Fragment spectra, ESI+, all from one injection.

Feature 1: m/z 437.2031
(116.0708) 128 "C5H10NO2+"; (133.0765) 28; (149.0710) 31; (161.0701) 32; (166.0501) 28;
(167.0814) 29; (195.0763) 999 "C9H11N2O3+"; (196.0798) 108; (213.0882) 30; (223.0710) 947 "C10H11N2O4+";
(224.0749) 119; (232.1435) 51; (294.1440) 53 "C14H20N3O4+"; (322.1396) 28
-> Tentative composition C20H29N4O7+. Elutes at 3.3 min.

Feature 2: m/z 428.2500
(70.0659) 143 "C4H8N+"; (72.0832) 142; (116.0705) 333 "C5H10NO2+"; (129.1023) 999 "C6H13N2O+"; (130.1058) 59;
(150.0778) 375 "C6H8N5+"; (157.0972) 753 "C7H13N2O2+"; (183.1486) 77 "C10H19N2O+"; (213.1233) 349 "C10H17N2O3+"; (214.1188) 545 "C9H16N3O3+";
(215.1256) 65; (267.1816) 99 "C13H23N4O2+"; (271.0603) 163; (285.1927) 89 "C13H25N4O3+"
-> [M+H]+ of C19H33N5O6; a weak lead is CC(C)C(NC(=O)CN)C(=O)NCC(=O)NC(C(=O)N1CCCC1C(=O)O)C(C)C or something close to it. Class: Polypeptides. Elutes at 3.4 min.
Ranked candidates for C19H33N5O6 [M+H]+: 60% CC(C)C(NC(=O)CN)C(=O)NCC(=O)NC(C(=O)N1CCCC1C(=O)O)C(C)C; 40% not listed

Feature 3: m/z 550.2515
(72.0817) 74 "C4H10N+"; (86.0973) 68 "C5H12N+"; (116.0710) 183 "C5H10NO2+"; (136.0756) 999 "C8H10NO+"; (137.0789) 92;
(173.0916) 125 "C7H13N2O3+"; (197.1282) 176 "C10H17N2O2+"; (205.0980) 85 "C11H13N2O2+"; (223.1080) 361 "C11H15N2O3+"; (225.1216) 104;
(237.0839) 65 "C6H13N4O6+"; (239.1036) 119 "C11H15N2O4+"; (255.0661) 166; (312.1552) 119 "C14H22N3O5+"
-> Likely formula C25H35N5O9 ([M+H]+, ion C25H36N5O9+). Elutes at 3.6 min.

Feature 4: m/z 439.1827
(70.0661) 147 "C4H8N+"; (116.0711) 174 "C5H10NO2+"; (120.0811) 999 "C8H10N+"; (126.0551) 155 "C6H8NO2+"; (136.0754) 158 "C8H10NO+";
(166.0621) 204; (171.0776) 147; (189.0889) 94; (195.0757) 515 "C9H11N2O3+"; (199.0702) 144;
(207.1128) 314 "C11H15N2O2+"; (213.1232) 400 "C10H17N2O3+"; (223.0711) 400 "C10H11N2O4+"; (223.1075) 246 "C11H15N2O3+"
-> Tentative composition C19H27N4O8+. A better scan would help confirm this. Elutes at 3.1 min.

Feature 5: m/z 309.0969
(89.0391) 21; (117.0335) 133 "C8H5O+"; (120.0825) 25; (145.0286) 585 "C9H5O2+"; (146.0312) 89;
(149.0606) 86 "C9H9O2+"; (150.0662) 28; (177.0551) 999 "C10H9O3+"; (178.0589) 95
-> Likely formula C15H16O7 ([M+H]+, ion C15H17O7+). Class: Cinnamic acids and derivatives. Elutes at 3.6 min.

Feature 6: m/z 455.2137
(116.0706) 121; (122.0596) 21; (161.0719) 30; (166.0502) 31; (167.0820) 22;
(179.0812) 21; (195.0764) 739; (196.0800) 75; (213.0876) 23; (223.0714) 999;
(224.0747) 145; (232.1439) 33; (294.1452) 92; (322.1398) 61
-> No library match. Ranked ion formulas (unconfirmed): C20H31N4O8+ (92% of fragment height). By mass alone: 116.0706 C5H10NO2+. Elutes at 3.1 min.

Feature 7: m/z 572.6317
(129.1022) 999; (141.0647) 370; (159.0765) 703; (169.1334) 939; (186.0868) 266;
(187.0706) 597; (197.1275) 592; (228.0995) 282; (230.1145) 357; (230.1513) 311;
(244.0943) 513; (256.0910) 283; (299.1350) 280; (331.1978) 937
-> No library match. No formula scored well. By mass alone: 159.0765 C6H11N2O3+, 129.1022 C6H13N2O+. Elutes at 3.2 min.

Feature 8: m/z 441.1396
(70.0677) 21; (86.0970) 28; (116.0707) 48; (117.0330) 25; (145.0280) 233 "C9H5O2+";
(146.0314) 37; (177.0549) 999 "C10H9O3+"; (178.0578) 115; (261.1364) 27
-> Tentative composition C20H25O11+. Elutes at 3.5 min.
Ranked candidates for C20H26O12 [M+H-H2O]+: 7% COc1cc(C=CC(=O)OC2C(OCC3OC(O)C(O)C3O)OC(CO)C2O)ccc1O; 5% COc1cc(C=CC(=O)OC2C(OCC(O)C(O)C(O)C=O)OC(CO)C2O)ccc1O; 4% COc1cc(C=CC(=O)OCC2OC(OC3C(O)COC(O)C3O)C(O)C2O)ccc1O; 4% COc1cc(C=CC(=O)OCC2OC(O)C(OC3OCC(O)C(O)C3O)C2O)ccc1O; 3% 2'-(E)-Feruloyl-3-(arabinosylxylose), COc1cc(C=CC(=O)OC2C(OC3C(O)COC(O)C3O)OC(CO)C2O)ccc1O; 77% not listed

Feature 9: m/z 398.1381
(86.0967) 166 "C5H12N+"; (107.0493) 381 "C7H7O+"; (114.0368) 287 "C5H8NS+"; (116.0716) 339 "C5H10NO2+"; (127.0492) 274;
(134.0600) 175 "C8H8NO+"; (160.0419) 999 "C6H10NO2S+"; (162.0535) 320; (187.0542) 270; (189.0685) 170 "C7H13N2O2S+";
(217.0616) 306 "C11H9N2O3+"; (249.0881) 241 "C12H13N2O4+"; (301.1162) 243; (349.0843) 532 "C16H17N2O5S+ (loss of CH7NO)"
-> Tentative composition C17H24N3O6S+. Elutes at 3.4 min.
Ranked candidates: 30% COC(=O)C(NC(=O)C(N)c1ccc(O)cc1)C1NC(C(=O)O)C(C)(C)S1 as [M+H]+; 7% COC1(NC(=O)Cc2ccccc2O)C(=O)N2C(C(=O)O)C(C)(C)SC21 as [M+NH4]+; 3% COC1(NC(=O)Cc2cccc(O)c2)C(=O)N2C(C(=O)O)C(C)(C)SC21 as [M+NH4]+; 3% COC1(NC(=O)COc2ccccc2)C(=O)N2C(C(=O)O)C(C)(C)SC21 as [M+NH4]+; 57% not listed

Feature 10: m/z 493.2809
(116.0705) 103 "C5H10NO2+"; (119.0480) 73; (120.0550) 94 "C6H6N3+"; (129.1010) 78; (155.1182) 338 "C8H15N2O+";
(229.2038) 207; (251.0695) 248 "C16H11O3+"; (265.0850) 825; (266.0887) 158; (322.1405) 84;
(450.2370) 80 "C26H32N3O4+ (loss of C2H5N)"; (464.2562) 99 "C27H34N3O4+ (loss of CH3N)"; (465.2560) 89; (493.2801) 999 "precursor"
-> [M+H]+ of C28H36N4O4; a weak lead is O=C1CC2NCCCNCCCCN(CCCN1)C(=O)C1c3c(cccc32)OC1c1ccc(O)cc1 or something close to it. Elutes at 3.6 min.
Ranked candidates for C28H36N4O4 [M+H]+: 27% O=C1C2c3cc(ccc3OC2c2ccc(O)cc2)C2CC(O)=NCCCN1CCCCNCCCN2; 15% O=C1CC2NCCCNCCCCN(CCCN1)C(=O)C=Cc1ccc(O)c(c1)Oc1ccc2cc1; 14% O=C1CC2NCCCNCCCCN(CCCN1)C(=O)C1c3c(cccc32)OC1c1ccc(O)cc1; 44% not listed

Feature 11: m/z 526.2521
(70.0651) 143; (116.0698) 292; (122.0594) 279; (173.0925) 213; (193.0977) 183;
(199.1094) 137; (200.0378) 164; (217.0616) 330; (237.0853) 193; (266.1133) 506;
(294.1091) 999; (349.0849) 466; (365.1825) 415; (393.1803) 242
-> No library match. No formula scored well. By mass alone: 173.0925 C7H13N2O3+, 70.0651 C4H8N+. Elutes at 3.3 min.

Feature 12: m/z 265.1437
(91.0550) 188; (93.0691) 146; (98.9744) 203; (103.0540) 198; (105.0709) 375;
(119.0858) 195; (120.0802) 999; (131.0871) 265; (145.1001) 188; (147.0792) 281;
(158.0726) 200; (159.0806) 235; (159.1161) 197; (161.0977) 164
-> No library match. No formula scored well. Neutral losses: C6H10O4 to 119.0858. By mass alone: 120.0802 C8H10N+, 119.0858 C9H11+, 103.0540 C8H7+. Often a marker: 120.0802 (phenylalanine immonium); isomers are possible. Elutes at 3.3 min.

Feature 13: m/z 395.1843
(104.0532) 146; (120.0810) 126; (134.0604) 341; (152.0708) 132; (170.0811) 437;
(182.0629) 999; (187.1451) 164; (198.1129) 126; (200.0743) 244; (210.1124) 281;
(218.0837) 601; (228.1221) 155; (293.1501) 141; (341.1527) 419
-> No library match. Ranked ion formulas (unconfirmed): C16H31N2O7S+ (84% of fragment height). Neutral losses: 3 H2O to 341.1527. By mass alone: 152.0708 C8H10NO2+, 120.0810 C8H10N+. Elutes at 3.4 min.

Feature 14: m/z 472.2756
(70.0661) 117 "C4H8N+"; (72.0809) 51 "C4H10N+"; (84.0802) 55 "C5H10N+"; (86.0970) 49 "C5H12N+"; (110.0706) 71 "C5H8N3+";
(115.0855) 48; (116.0708) 127 "C5H10NO2+"; (128.0711) 47 "C6H10NO2+"; (129.1015) 114 "C6H13N2O+"; (159.1128) 521 "C7H15N2O2+";
(160.1171) 54; (173.0936) 62; (187.1073) 999 "C8H15N2O3+"; (188.1097) 132
-> Tentative composition C21H38N5O7+. Elutes at 3.3 min.

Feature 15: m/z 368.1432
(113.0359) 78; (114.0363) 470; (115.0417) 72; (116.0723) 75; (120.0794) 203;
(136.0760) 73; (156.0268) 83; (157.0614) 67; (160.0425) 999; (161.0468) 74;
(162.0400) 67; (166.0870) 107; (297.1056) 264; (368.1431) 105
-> Composition C14H23N3NaO7+; not identified further. This ion alone may not settle the call. Some main peaks are unassigned, so the spectrum may be mixed. Elutes at 3.2 min.

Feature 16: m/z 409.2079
(86.0971) 391 "C5H12N+"; (116.0711) 134 "C5H10NO2+"; (120.0811) 199 "C8H10N+"; (129.1024) 93 "C6H13N2O+"; (132.0665) 88 "C5H10NO3+";
(136.0758) 796 "C8H10NO+"; (138.0916) 122 "C8H12NO+"; (141.1031) 191 "C7H13N2O+"; (155.1184) 624 "C8H15N2O+"; (166.0860) 109 "C9H12NO2+";
(182.0819) 230 "C9H12NO3+"; (183.1128) 398 "C9H15N2O2+"; (200.1396) 999 "C9H18N3O2+"; (201.1447) 85
-> [M+H]+ of C19H28N4O6; a weak lead is Asn-Leu-Tyr, CC(C)CC(NC(=O)C(N)CC(N)=O)C(=O)NC(Cc1ccc(O)cc1)C(=O)O or something close to it. Class: Polypeptides. Elutes at 3.4 min.
Ranked candidates for C19H28N4O6 [M+H]+: 42% Asn-Leu-Tyr, CC(C)CC(NC(=O)C(N)CC(N)=O)C(=O)NC(Cc1ccc(O)cc1)C(=O)O; 10% Asn-Ile-Tyr, CCC(C)C(NC(=O)C(N)CC(N)=O)C(=O)NC(Cc1ccc(O)cc1)C(=O)O; 48% not listed

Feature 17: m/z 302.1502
(81.0699) 243 "C6H9+"; (85.0291) 35; (98.9749) 49; (99.0810) 164 "C6H11O+"; (114.0540) 98 "C5H8NO2+";
(116.0705) 77 "C5H10NO2+"; (130.0648) 154 "C9H8N+"; (132.0806) 483 "C9H10N+"; (133.0852) 67; (142.0656) 117 "C10H8N+";
(144.0800) 91 "C10H10N+"; (159.0918) 999 "C10H11N2+"; (160.0953) 110; (170.0597) 185 "C11H8NO+"
-> Likely trp-pro, NC(Cc1c[nH]c2ccccc12)C(=O)N1CCCC1C(=O)O or a close isomer (C16H19N3O3, [M+H]+). Class: Carboxylic acids and derivatives. Elutes at 3.5 min.
Ranked candidates for C16H19N3O3 [M+H]+: 82% trp-pro, NC(Cc1c[nH]c2ccccc12)C(=O)N1CCCC1C(=O)O; 18% not listed

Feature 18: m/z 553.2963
(70.0661) 79 "C4H8N+"; (116.0706) 174 "C5H10NO2+"; (126.0555) 62 "C6H8NO2+"; (129.1012) 47; (136.0754) 54 "C8H10NO+";
(171.0757) 59 "C7H11N2O3+"; (173.0929) 100; (209.0917) 132 "C10H13N2O3+"; (213.1237) 999 "C10H17N2O3+"; (214.1257) 49;
(227.1015) 258 "C9H12N6Na+"; (245.1121) 90 "C9H14N6NaO+"; (320.1259) 145; (391.1961) 63 "C17H28N4NaO5+"
-> Tentative composition C23H42N6NaO8+. This spectrum alone may not be enough to confirm it. Elutes at 3.4 min.

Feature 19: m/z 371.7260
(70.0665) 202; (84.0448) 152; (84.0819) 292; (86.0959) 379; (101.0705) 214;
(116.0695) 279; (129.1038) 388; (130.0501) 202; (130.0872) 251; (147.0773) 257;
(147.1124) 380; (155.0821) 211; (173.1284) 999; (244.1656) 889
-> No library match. No formula scored well. By mass alone: 155.0821 C7H11N2O2+, 147.1124 C6H15N2O2+, 130.0501 C5H8NO3+, 101.0705 C4H9N2O+, 86.0959 C5H12N+, 84.0448 C4H6NO+. Often a marker: 86.0959 (leucine or isoleucine immonium), 84.0448 (glutamate or glutamine fragment); isomers are possible. Elutes at 3.2 min.

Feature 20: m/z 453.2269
(85.0297) 389; (110.0723) 180; (120.0811) 366 "C8H10N+"; (126.0223) 604 "C2H8NO3S+"; (139.1118) 545 "C9H15O+";
(144.1041) 217; (159.1131) 321 "C7H15N2O2+"; (166.0886) 168; (177.0530) 192; (185.1166) 237 "C10H17O3+";
(186.1216) 178; (274.1107) 409 "C12H20NO4S+"; (328.2145) 999; (453.2278) 817 "precursor"
-> Likely formula C19H36N2O8S ([M+H]+, ion C19H37N2O8S+). Elutes at 3.6 min.
Ranked candidates for C19H36N2O8S [M+H]+: 21% C[N+](C)(C)CC(CC(=O)[O-])OC(=O)CCCCCCCCC(=O)NCCS(=O)(=O)O (in silico); 79% not listed

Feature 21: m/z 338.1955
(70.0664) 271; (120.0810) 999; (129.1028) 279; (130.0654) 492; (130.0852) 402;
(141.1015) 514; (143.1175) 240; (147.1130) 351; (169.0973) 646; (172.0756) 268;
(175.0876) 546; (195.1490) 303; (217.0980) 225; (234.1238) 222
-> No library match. No formula scored well. By mass alone: 147.1130 C6H15N2O2+, 130.0654 C9H8N+, 129.1028 C6H13N2O+, 120.0810 C8H10N+. Often a marker: 130.0654 (indole methylene), 120.0810 (phenylalanine immonium); isomers are possible. Elutes at 3.4 min.

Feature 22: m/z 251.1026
(88.0395) 79 "C3H6NO2+"; (94.0650) 117 "C6H8N+"; (99.0063) 54; (118.0653) 95 "C8H8N+"; (120.0444) 190 "C7H6NO+";
(132.0441) 119 "C8H6NO+"; (136.0766) 87 "C8H10NO+"; (146.0603) 999 "C9H8NO+"; (147.0644) 101; (159.0117) 147;
(174.0544) 210 "C10H8NO2+ (loss of C2H7NO2)"; (177.0214) 189; (192.0634) 57; (195.0346) 77
-> [M+H]+ of C12H14N2O4, probably 2-acetamido-4-(2-aminophenyl)-4-oxobutanoic acid, CC(=O)NC(CC(=O)c1ccccc1N)C(=O)O. Class: Organooxygen compounds. Elutes at 3.6 min.
Ranked candidates for C12H14N2O4 [M+H]+: 83% 2-acetamido-4-(2-aminophenyl)-4-oxobutanoic acid, CC(=O)NC(CC(=O)c1ccccc1N)C(=O)O; 17% not listed

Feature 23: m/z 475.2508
(86.0968) 163 "C5H12N+"; (116.0715) 106 "C5H10NO2+"; (129.1022) 60 "C6H13N2O+"; (143.1169) 68; (157.0968) 300 "C7H13N2O2+";
(166.0587) 77; (171.1126) 76 "C8H15N2O2+"; (187.1077) 100 "C8H15N2O3+"; (195.0763) 183 "C9H11N2O3+"; (202.1189) 999 "C8H16N3O3+";
(203.1072) 74 "C13H15O2+"; (223.0710) 227 "C10H11N2O4+"; (230.1129) 357 "C9H16N3O4+"; (231.1165) 64
-> Tentative composition C19H35N6O8+. Elutes at 3.2 min.

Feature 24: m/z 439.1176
(107.0504) 141; (114.0374) 255 "C5H8NS+"; (120.0809) 178 "C8H10N+"; (133.0279) 255 "C8H5O2+"; (134.0596) 123 "C8H8NO+";
(145.0281) 189 "C9H5O2+"; (160.0425) 776 "C6H10NO2S+"; (162.0536) 143; (177.0550) 999 "C10H9O3+"; (195.0765) 240 "C9H11N2O3+";
(217.0592) 175 "C8H11NO6+•"; (223.0711) 206 "C10H11N2O4+"; (234.0218) 189 "C11H8NO3S+"; (349.0841) 224 "C16H17N2O5S+ (loss of C3H6O3)"
-> Tentative composition C19H23N2O8S+. Elutes at 3.5 min.

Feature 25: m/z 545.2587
(86.0978) 155; (116.0705) 141 "C5H10NO2+"; (143.0815) 304 "C6H11N2O2+"; (143.1221) 102; (171.0758) 999 "C7H11N2O3+";
(173.0938) 119; (205.0807) 133; (256.1638) 151 "C10H20N6O2+•"; (262.1053) 237; (284.1620) 140 "C15H24O5+•";
(322.1380) 101; (341.1832) 148 "C15H25N4O5+"; (383.1927) 141; (545.2637) 266
-> Likely formula C22H36N6O10 ([M+H]+, ion C22H37N6O10+). Class: Polypeptides. Elutes at 3.1 min.

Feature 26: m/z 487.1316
(107.0497) 71 "C7H7O+"; (114.0373) 157 "C5H8NS+"; (132.0110) 70 "C4H6NO2S+"; (134.0606) 113 "C8H8NO+"; (160.0424) 999 "C6H10NO2S+";
(161.0446) 85; (162.0537) 147; (190.0512) 65; (217.0604) 62; (293.0602) 103 "C13H13N2O4S+";
(294.0423) 68; (321.0558) 66; (349.0841) 228; (350.0896) 59
-> Tentative composition C19H27N4O7S2+. Elutes at 3.3 min.

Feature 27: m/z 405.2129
(72.0821) 88; (86.0971) 92 "C5H12N+"; (128.1068) 159 "C7H14NO+"; (132.0812) 75 "C9H10N+"; (138.0916) 59 "C8H12NO+";
(146.0589) 142 "C7H6N4+•"; (147.1183) 52; (159.0922) 151 "C10H11N2+"; (173.1290) 153 "C8H17N2O2+"; (188.0705) 999 "C11H10NO2+";
(189.0731) 107; (201.1226) 62 "C9H17N2O3+"; (205.0969) 265 "C11H13N2O2+"; (306.1463) 182
-> Likely CC(C)C(N)C(=O)NC(C(=O)NC(Cc1c[nH]c2ccccc12)C(=O)O)C(C)O or a close isomer (C20H28N4O5, [M+H]+). Class: Polypeptides. Elutes at 3.6 min.
Ranked candidates for C20H28N4O5 [M+H]+: 72% CC(C)C(N)C(=O)NC(C(=O)NC(Cc1c[nH]c2ccccc12)C(=O)O)C(C)O; 28% not listed

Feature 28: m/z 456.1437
(107.0495) 175 "C7H7O+"; (114.0367) 186 "C5H8NS+"; (134.0598) 182 "C8H8NO+"; (160.0428) 999 "C6H10NO2S+"; (162.0542) 286 "C9H8NO2+";
(185.0557) 249 "C7H9N2O4+"; (187.0535) 403; (189.0667) 227 "C10H9N2O2+"; (217.0608) 671 "C11H9N2O3+"; (252.0865) 280 "C12H14NO5+";
(255.0439) 247 "C10H11N2O4S+"; (307.0923) 184 "C14H15N2O6+"; (321.0907) 182 "C15H17N2O4S+"; (349.0861) 647 "C16H17N2O5S+"
-> Tentative composition C19H26N3O8S+. Elutes at 3.5 min.

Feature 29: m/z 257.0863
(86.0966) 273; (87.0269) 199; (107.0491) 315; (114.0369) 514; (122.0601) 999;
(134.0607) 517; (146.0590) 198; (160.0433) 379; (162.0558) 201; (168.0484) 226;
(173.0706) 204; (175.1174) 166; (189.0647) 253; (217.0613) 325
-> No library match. No formula scored well. Elutes at 3.4 min.

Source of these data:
Source: Acinonyx jubatus
Acquired on: maXis
Preparation in this study: Dried feces extracted with methanol-water (1:1); sulfadimethoxine internal standard; C18 reverse-phase UHPLC with Bruker maXis Impact HD, positive ESI, data-dependent MS/MS.
This injection: treatment: original diet (Special Beef); material: feces; method: C18 positive ESI maXis; health: healthy
Title: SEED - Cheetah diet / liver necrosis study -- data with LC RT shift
